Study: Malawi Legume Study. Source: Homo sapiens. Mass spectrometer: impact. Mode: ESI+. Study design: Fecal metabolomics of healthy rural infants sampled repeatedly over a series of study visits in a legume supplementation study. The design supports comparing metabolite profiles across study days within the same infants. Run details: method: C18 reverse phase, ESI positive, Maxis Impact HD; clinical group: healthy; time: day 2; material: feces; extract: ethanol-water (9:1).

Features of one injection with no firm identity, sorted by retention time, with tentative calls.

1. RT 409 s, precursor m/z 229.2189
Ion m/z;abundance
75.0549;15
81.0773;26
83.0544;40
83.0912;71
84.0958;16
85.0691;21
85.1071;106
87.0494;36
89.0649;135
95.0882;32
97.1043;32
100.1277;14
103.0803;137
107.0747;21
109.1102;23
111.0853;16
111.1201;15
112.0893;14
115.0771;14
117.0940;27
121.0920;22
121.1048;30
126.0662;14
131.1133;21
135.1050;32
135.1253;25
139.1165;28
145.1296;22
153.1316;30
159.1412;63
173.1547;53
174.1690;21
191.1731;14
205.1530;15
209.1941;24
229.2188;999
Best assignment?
Unassigned.

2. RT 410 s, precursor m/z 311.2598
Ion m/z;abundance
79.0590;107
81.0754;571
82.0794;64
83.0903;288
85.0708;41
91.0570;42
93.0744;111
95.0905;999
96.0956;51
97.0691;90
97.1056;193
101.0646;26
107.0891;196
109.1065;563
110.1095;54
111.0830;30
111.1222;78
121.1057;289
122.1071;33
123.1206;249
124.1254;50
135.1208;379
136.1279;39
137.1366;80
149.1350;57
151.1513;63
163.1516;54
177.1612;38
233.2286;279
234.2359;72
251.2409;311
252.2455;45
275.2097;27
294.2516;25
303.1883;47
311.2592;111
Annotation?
Ion formula probably C19H35O3+. Much of the strong signal is not assigned to this ion.

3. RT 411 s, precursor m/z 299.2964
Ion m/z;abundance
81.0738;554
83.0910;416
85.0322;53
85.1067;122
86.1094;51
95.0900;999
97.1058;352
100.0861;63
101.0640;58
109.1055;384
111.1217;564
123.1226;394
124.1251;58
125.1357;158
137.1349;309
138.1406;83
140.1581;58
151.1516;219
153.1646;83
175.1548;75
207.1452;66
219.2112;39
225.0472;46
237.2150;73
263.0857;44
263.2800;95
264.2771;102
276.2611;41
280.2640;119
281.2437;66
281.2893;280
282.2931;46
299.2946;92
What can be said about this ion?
Composition C19H39O2+; not identified further. A better scan would help confirm this. Much of the strong signal is not assigned to this ion.
